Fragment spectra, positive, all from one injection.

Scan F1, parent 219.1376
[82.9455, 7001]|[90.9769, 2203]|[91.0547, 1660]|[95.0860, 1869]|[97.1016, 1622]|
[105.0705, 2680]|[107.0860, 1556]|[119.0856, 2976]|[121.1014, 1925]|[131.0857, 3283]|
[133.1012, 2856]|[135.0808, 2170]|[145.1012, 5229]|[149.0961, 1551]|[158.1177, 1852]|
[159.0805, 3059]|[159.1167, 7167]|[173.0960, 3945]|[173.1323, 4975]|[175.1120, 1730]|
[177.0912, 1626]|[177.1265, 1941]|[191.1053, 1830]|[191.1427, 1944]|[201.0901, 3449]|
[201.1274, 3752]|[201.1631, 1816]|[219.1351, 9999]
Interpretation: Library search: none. No formula scored well. Neutral losses: H2O to 201.1274, CH2O2 to 173.1323, C2H6O to 173.0960, C2H4O2 to 159.1167. By mass alone: 173.1323 C13H17+, 159.1167 C12H15+, 149.0961 C10H13O+, 145.1012 C11H13+, 135.0808 C9H11O+, 133.1012 C10H13+, 131.0857 C10H11+, 121.1014 C9H13+, 119.0856 C9H11+, 107.0860 C8H11+, 97.1016 C7H13+, 95.0860 C7H11+, 91.0547 C7H7+. RT = 13.4 min

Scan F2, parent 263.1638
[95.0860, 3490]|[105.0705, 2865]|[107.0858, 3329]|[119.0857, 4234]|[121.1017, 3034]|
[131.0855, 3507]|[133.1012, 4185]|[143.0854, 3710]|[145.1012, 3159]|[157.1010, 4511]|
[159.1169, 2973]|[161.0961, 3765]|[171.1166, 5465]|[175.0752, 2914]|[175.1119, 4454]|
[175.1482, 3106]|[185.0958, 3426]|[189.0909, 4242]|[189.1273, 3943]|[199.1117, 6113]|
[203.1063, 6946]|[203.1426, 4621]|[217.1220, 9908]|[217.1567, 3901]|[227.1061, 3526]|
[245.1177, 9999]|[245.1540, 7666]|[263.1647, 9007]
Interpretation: Composition C16H23O3+; not identified further. RT = 13.6 min.
Peak formulas, by exact mass: m/z 263.1647 C16H23O3+ (precursor); m/z 245.1540 C16H21O2+ loss of H2O; m/z 217.1220 C14H17O2+ loss of C2H6O; m/z 203.1426 C14H19O+ loss of C2H4O2; m/z 203.1063 C13H15O2+ loss of C3H8O; m/z 199.1117 C14H15O+ loss of C2H8O2; m/z 189.1273 C13H17O+ loss of C3H6O2; m/z 189.0909 C12H13O2+ loss of C4H10O; m/z 185.0958 C13H13O+ loss of C3H10O2; m/z 175.1482 C13H19+ loss of C3H4O3; m/z 175.1119 C12H15O+ loss of C4H8O2; m/z 175.0752 C11H11O2+ loss of C5H12O; m/z 171.1166 C13H15+ loss of C3H8O3; m/z 161.0961 C11H13O+; m/z 159.1169 C12H15+; m/z 157.1010 C12H13+; m/z 145.1012 C11H13+; m/z 143.0854 C11H11+; m/z 133.1012 C10H13+; m/z 131.0855 C10H11+; m/z 121.1017 C9H13+; m/z 119.0857 C9H11+; m/z 107.0858 C8H11+; m/z 105.0705 C8H9+; m/z 95.0860 C7H11+

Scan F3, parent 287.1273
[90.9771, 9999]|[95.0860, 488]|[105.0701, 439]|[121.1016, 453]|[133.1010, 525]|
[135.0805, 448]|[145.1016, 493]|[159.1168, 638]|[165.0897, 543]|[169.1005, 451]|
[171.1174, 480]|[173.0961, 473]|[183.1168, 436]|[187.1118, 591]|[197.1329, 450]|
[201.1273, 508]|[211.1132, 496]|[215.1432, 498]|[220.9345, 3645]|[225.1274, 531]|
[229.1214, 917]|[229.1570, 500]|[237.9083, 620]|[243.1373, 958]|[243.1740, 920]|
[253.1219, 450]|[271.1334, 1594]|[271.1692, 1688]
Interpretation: Tentative composition C17H19O4+. Possibly formed in the source. Much of the strong signal is not assigned to this ion. RT = 13.7 min

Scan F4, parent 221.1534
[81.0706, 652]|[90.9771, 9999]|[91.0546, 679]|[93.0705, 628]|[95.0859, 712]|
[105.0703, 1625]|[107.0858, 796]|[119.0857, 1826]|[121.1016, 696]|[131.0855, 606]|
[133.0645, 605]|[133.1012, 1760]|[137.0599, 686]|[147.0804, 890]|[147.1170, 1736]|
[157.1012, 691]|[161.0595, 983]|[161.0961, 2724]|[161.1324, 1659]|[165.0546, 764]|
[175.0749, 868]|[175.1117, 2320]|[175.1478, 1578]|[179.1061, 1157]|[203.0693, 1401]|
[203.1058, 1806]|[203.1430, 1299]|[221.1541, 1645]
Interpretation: Composition C14H21O2+; not identified further. RT = 14.3 min.
Peak formulas, by exact mass: m/z 221.1541 C14H21O2+ (precursor); m/z 203.1430 C14H19O+ loss of H2O; m/z 179.1061 C11H15O2+ loss of C3H6; m/z 175.1478 C13H19+ loss of CH2O2; m/z 175.1117 C12H15O+ loss of C2H6O; m/z 161.1324 C12H17+ loss of C2H4O2; m/z 161.0961 C11H13O+ loss of C3H8O; m/z 157.1012 C12H13+ loss of C2H8O2; m/z 147.1170 C11H15+ loss of C3H6O2; m/z 147.0804 C10H11O+ loss of C4H10O; m/z 137.0599 C8H9O2+ loss of C6H12; m/z 133.1012 C10H13+ loss of C4H8O2; m/z 133.0645 C9H9O+ loss of C5H12O; m/z 131.0855 C10H11+ loss of C4H10O2; m/z 121.1016 C9H13+; m/z 119.0857 C9H11+; m/z 107.0858 C8H11+; m/z 105.0703 C8H9+; m/z 95.0859 C7H11+; m/z 93.0705 C7H9+; m/z 91.0546 C7H7+; m/z 81.0706 C6H9+

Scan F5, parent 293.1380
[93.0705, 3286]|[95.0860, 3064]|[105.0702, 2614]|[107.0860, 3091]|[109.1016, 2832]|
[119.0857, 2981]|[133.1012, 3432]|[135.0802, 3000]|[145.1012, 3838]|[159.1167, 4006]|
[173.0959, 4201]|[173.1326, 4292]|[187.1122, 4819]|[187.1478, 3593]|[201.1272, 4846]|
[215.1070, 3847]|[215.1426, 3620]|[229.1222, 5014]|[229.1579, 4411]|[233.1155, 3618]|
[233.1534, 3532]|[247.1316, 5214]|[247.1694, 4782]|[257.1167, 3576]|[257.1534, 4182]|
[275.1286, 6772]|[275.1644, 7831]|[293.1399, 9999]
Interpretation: Composition C16H21O5+; not identified further. RT = 14.3 min.
Peak formulas, by exact mass: m/z 293.1399 C16H21O5+ (precursor); m/z 275.1286 C16H19O4+ loss of H2O; m/z 257.1167 C16H17O3+ loss of 2 H2O; m/z 229.1222 C15H17O2+ loss of CH2O2 + H2O; m/z 215.1426 C15H19O+ loss of CH2O4; m/z 215.1070 C14H15O2+ loss of C2H6O3; m/z 201.1272 C14H17O+ loss of C2H4O4; m/z 187.1478 C14H19+; m/z 187.1122 C13H15O+; m/z 173.1326 C13H17+; m/z 173.0959 C12H13O+; m/z 159.1167 C12H15+; m/z 145.1012 C11H13+; m/z 135.0802 C9H11O+; m/z 133.1012 C10H13+; m/z 119.0857 C9H11+; m/z 109.1016 C8H13+; m/z 107.0860 C8H11+; m/z 105.0702 C8H9+; m/z 95.0860 C7H11+; m/z 93.0705 C7H9+

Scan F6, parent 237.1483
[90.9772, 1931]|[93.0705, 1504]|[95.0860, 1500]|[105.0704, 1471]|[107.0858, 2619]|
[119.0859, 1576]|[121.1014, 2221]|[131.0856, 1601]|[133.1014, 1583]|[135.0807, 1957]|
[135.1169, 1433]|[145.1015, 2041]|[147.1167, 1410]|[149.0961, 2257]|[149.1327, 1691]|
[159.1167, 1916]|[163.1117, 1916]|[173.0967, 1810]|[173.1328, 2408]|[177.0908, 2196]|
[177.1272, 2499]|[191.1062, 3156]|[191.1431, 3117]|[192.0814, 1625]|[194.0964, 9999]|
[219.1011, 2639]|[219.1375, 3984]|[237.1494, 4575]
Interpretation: Ion C14H21O3+, likely [M+H]+ of C14H20O3; structure open. RT = 14.6 min.
Peak formulas, by exact mass: m/z 237.1494 C14H21O3+ (precursor); m/z 219.1375 C14H19O2+ loss of H2O; m/z 191.1431 C13H19O+ loss of CH2O2; m/z 191.1062 C12H15O2+ loss of C2H6O; m/z 177.1272 C12H17O+ loss of C2H4O2; m/z 177.0908 C11H13O2+ loss of C3H8O; m/z 173.1328 C13H17+ loss of CH2O2 + H2O; m/z 173.0967 C12H13O+ loss of C2H8O2; m/z 163.1117 C11H15O+ loss of C3H6O2; m/z 159.1167 C12H15+ loss of C2H6O3; m/z 149.1327 C11H17+ loss of C3H4O3; m/z 149.0961 C10H13O+ loss of C4H8O2; m/z 147.1167 C11H15+ loss of C3H6O3; m/z 145.1015 C11H13+ loss of C3H8O3; m/z 135.1169 C10H15+; m/z 135.0807 C9H11O+; m/z 133.1014 C10H13+; m/z 131.0856 C10H11+; m/z 121.1014 C9H13+; m/z 119.0859 C9H11+; m/z 107.0858 C8H11+; m/z 105.0704 C8H9+; m/z 95.0860 C7H11+; m/z 93.0705 C7H9+

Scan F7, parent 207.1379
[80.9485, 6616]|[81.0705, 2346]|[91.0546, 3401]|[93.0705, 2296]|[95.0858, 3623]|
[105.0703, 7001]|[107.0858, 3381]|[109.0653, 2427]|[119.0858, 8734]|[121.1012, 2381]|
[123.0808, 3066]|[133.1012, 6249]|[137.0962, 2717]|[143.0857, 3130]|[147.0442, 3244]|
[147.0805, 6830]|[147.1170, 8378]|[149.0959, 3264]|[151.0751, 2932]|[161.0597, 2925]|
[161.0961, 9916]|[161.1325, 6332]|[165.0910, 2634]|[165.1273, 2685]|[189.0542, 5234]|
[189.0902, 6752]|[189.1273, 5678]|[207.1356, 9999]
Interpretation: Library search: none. Formula candidates: C13H19O2+ (76% of fragment height). Under C13H19O2+: peaks explained: 189.1273 C13H17O+, 165.1273 C11H17O+, 165.0910 C10H13O2+, 161.1325 C12H17+, 161.0961 C11H13O+, 151.0751 C9H11O2+, 149.0959 C10H13O+, 147.1170 C11H15+, 147.0805 C10H11O+, 143.0857 C11H11+, 137.0962 C9H13O+, 133.1012 C10H13+, 123.0808 C8H11O+, 121.1012 C9H13+, 119.0858 C9H11+, 109.0653 C7H9O+, 107.0858 C8H11+, 105.0703 C8H9+, 95.0858 C7H11+, 93.0705 C7H9+, 91.0546 C7H7+, 81.0705 C6H9+. Neutral losses: H2O to 189.1273, CH2O2 to 161.1325, C2H6O to 161.0961, C2H4O2 to 147.1170. RT = 14.8 min

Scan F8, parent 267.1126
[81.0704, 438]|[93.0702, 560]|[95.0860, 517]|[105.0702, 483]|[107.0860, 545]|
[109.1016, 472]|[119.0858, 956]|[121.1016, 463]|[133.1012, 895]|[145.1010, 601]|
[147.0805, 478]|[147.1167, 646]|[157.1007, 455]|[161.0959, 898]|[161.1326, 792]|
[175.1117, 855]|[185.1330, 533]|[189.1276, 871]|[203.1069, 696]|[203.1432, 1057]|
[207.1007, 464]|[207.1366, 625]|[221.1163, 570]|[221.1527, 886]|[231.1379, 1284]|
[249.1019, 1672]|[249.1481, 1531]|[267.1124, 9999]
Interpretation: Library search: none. No formula scored well. Neutral losses: H2O to 249.1019. By mass alone: 161.1326 C12H17+, 161.0959 C11H13O+, 147.1167 C11H15+, 145.1010 C11H13+, 133.1012 C10H13+, 121.1016 C9H13+, 119.0858 C9H11+, 109.1016 C8H13+, 107.0860 C8H11+, 105.0702 C8H9+, 95.0860 C7H11+, 93.0702 C7H9+. RT = 14.9 min

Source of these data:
Source given for the study: environmental samples
Acquired on: Q Exactive
Preparation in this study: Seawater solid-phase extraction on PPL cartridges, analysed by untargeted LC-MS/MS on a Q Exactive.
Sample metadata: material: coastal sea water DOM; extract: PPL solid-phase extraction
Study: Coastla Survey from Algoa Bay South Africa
